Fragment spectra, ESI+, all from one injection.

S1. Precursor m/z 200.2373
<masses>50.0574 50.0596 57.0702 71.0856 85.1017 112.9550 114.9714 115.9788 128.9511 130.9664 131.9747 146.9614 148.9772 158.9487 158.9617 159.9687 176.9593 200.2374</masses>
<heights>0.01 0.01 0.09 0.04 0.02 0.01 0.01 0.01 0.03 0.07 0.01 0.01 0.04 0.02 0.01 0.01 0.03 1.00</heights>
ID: Composition C13H30N+; not identified further. Retention time: 927 s. CE 30.

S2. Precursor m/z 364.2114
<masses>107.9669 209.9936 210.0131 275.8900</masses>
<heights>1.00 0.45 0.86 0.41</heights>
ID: Tentative composition C20H30NO5+. This scan alone may not settle the call. Much of the strong signal is not assigned to this ion. Retention time: 927 s. CE 30.

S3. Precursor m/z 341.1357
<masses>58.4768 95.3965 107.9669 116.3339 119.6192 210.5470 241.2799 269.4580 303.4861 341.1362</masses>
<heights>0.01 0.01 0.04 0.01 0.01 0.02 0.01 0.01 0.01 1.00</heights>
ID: Composition C18H22NaO5+; not identified further. This ion alone may not settle the call. Retention time: 927 s. CE 30.

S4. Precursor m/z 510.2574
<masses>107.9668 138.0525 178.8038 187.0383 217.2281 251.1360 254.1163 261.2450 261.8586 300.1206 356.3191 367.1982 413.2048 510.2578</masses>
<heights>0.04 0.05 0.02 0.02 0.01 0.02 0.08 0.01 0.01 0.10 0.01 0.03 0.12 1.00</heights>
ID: C26H37N3NaO6+; most likely C26H37N3O6 as [M+Na]+. No structure assigned. Class: Carboxylic acids and derivatives. Retention time: 928 s. CE 30.
Fragment ions: 138.0525 C5H9NNaO2+; 187.0383 C11H7O3+; 217.2281 C12H29N2O+; 251.1360 C11H20N2NaO3+; 254.1163 C14H17NNaO2+; 261.2450 C18H31N+•; 300.1206 C15H19NNaO4+; 413.2048 C21H30N2NaO5+ loss of C5H7NO; 510.2578 C26H37N3NaO6+ precursor

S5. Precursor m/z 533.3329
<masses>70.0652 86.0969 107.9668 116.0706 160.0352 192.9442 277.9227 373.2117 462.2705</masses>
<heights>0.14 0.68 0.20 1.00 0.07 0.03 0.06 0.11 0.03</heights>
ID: Small ions: 116.0706 C5H10NO2+, 86.0969 C5H12N+, 70.0652 C4H8N+. Retention time: 928 s. CE 30.

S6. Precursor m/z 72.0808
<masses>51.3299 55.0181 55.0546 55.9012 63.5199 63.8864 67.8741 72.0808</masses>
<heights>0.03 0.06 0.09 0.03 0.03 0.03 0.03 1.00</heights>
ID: Composition C4H10N+; not identified further. Retention time: 929 s. CE 30.

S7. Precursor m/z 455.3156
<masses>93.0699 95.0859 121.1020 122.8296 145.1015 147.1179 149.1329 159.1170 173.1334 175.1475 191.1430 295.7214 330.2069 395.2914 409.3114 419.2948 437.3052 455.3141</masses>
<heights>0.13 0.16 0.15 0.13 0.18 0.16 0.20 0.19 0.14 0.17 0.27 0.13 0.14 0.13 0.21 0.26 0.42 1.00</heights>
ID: Tentative composition C29H43O4+. Retention time: 929 s. CE 30.
Fragment ions: 93.0699 C7H9+; 95.0859 C7H11+; 121.1020 C9H13+; 145.1015 C11H13+; 147.1179 C11H15+; 149.1329 C11H17+; 159.1170 C12H15+; 173.1334 C13H17+; 175.1475 C13H19+; 191.1430 C13H19O+; 409.3114 C28H41O2+ loss of CH2O2; 419.2948 C29H39O2+ loss of 2 H2O; 437.3052 C29H41O3+ loss of H2O; 455.3141 C29H43O4+ precursor

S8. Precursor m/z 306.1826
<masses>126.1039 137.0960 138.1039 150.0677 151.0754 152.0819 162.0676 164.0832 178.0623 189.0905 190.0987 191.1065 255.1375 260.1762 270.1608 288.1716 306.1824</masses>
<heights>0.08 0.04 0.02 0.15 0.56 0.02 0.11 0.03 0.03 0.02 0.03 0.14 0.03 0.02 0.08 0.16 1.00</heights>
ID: Formula candidates: C14H29NO4P+ (79% of fragment height). Precursor loses H2O to 288.1716, 2 H2O to 270.1608. Small ions: 137.0960 C9H13O+. Retention time: 930 s. CE 30.

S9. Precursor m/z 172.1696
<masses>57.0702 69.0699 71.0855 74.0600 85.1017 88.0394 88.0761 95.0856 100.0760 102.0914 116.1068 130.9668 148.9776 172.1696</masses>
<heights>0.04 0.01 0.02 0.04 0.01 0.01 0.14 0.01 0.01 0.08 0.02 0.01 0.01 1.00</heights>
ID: [M+H]+ of C10H21NO, probably Decanamide, CCCCCCCCCC(N)=O. Class: Fatty Acyls. Retention time: 931 s. CE 30.
Structure candidates for C10H21NO [M+H]+, most likely first: Decanamide, CCCCCCCCCC(N)=O, p=0.74; something else, p=0.26
Fragment ions: 57.0702 C4H9+ (*CCCC); 69.0699 C5H9+ loss of C5H13NO; 71.0855 C5H11+ (*CCCCC); 74.0600 C3H8NO+ loss of C7H14; 85.1017 C6H13+ (*CCCCCC); 88.0761 C4H10NO+ (*CCCC(N)=O); 95.0856 C7H11+ loss of C3H11NO; 100.0760 C5H10NO+ (*CCCCC(N)=O); 102.0914 C5H12NO+ (*CCCCC(N)=O); 116.1068 C6H14NO+ (*CCCCCC(N)=O); 172.1696 C10H22NO+ precursor

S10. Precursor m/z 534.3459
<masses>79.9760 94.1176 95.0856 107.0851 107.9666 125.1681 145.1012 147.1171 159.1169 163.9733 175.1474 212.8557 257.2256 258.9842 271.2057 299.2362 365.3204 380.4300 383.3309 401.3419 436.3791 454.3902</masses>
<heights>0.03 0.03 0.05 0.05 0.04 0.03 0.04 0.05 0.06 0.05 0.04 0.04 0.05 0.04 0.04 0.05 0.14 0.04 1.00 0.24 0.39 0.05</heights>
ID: Composition C27H52NO7S+; not identified further. Retention time: 931 s. CE 30.

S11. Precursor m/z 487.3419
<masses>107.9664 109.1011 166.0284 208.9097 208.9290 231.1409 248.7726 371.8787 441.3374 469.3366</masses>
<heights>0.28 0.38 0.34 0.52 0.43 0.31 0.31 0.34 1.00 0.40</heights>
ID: Tentative composition C30H47O5+. Much of the strong signal is not assigned to this ion. Retention time: 932 s. CE 30.

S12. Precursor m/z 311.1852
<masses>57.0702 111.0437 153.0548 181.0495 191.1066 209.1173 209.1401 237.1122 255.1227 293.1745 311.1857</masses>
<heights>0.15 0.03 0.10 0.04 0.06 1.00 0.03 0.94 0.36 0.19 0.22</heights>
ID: Tentative composition C17H27O5+. Retention time: 935 s. CE 30.
Fragment ions: 57.0702 C4H9+; 153.0548 C8H9O3+ loss of C9H18O2; 191.1066 C12H15O2+ loss of C5H12O3; 209.1173 C12H17O3+ loss of C5H10O2; 237.1122 C13H17O4+ loss of C4H10O; 255.1227 C13H19O5+ loss of C4H8; 293.1745 C17H25O4+ loss of H2O; 311.1857 C17H27O5+ precursor

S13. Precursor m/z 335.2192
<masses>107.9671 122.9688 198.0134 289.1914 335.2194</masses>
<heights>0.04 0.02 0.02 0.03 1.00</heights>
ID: Composition C18H32NaO4+; not identified further. This ion alone may not settle the call. Retention time: 935 s. CE 30.

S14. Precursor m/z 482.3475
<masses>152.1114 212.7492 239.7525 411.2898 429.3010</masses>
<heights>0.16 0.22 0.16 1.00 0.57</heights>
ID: C27H48NO6+; most likely C27H44O6 as [M+NH4]+. No structure assigned. Class: Steroids and steroid derivatives. This scan alone may not settle the call. Retention time: 935 s. CE 30.
Structure candidates for C27H44O6 [M+NH4]+, most likely first: CC(CC=CC(CO)C(=O)O)C1CCC2C3C(O)CC4CC(O)CCC4(C)C3CC(O)C12C, p=0.28; CC(=CCCC(C)C1CCC2C3C(O)CC4CC(O)CC(O)C4(C)C3CC(O)C12C)C(=O)O, p=0.04; something else, p=0.68
Fragment ions: 411.2898 C27H39O3+ loss of H9NO3; 429.3010 C27H41O4+ loss of 2 H2O + NH3

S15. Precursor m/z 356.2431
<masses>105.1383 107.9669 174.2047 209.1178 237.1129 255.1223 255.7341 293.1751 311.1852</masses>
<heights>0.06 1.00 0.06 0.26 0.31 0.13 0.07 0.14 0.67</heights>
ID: Tentative composition C19H34NO5+. This scan alone may not settle the call. Retention time: 936 s. CE 30.

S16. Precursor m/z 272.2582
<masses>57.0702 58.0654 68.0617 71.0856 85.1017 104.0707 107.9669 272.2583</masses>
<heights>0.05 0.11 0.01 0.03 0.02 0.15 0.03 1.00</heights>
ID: [M+H]+ of C16H33NO2; probably 2-(Dodecyldimethylammonio)acetate, CCCCCCCCCCCC[N+](C)(C)CC(=O)[O-] or a near isomer. Class: Carboxylic acids and derivatives. Retention time: 938 s. CE 30.
Structure candidates for C16H33NO2 [M+H]+, most likely first: 2-(Dodecyldimethylammonio)acetate, CCCCCCCCCCCC[N+](C)(C)CC(=O)[O-], p=0.82; something else, p=0.18
Fragment ions: 57.0702 C4H9+; 58.0654 C3H8N+; 71.0856 C5H11+; 85.1017 C6H13+ loss of C10H21NO2; 104.0707 C4H10NO2+ loss of C12H24; 272.2583 C16H34NO2+ precursor

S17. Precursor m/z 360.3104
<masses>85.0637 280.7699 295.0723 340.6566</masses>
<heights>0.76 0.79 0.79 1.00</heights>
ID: Tentative composition C20H42NO4+. This scan alone may not settle the call. Retention time: 938 s. CE 30.

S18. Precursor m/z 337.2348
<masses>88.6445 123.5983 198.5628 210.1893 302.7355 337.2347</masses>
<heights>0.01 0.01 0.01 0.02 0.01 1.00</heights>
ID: Composition C18H34NaO4+; not identified further. This ion alone may not settle the call. Retention time: 939 s. CE 30.

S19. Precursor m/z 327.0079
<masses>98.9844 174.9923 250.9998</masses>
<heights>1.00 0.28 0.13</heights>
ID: Tentative composition C9H19Cl3O4P+. Retention time: 939 s. CE 30.

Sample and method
Acquired on: Thermo Q Exactive Orbitrap
Run type: pooled QC
Run details: material: Feces; chromatography: Reversed phase; Thermo Hypersil GOLD aQ (100 x 2.1mm,1.9um)
Dataset: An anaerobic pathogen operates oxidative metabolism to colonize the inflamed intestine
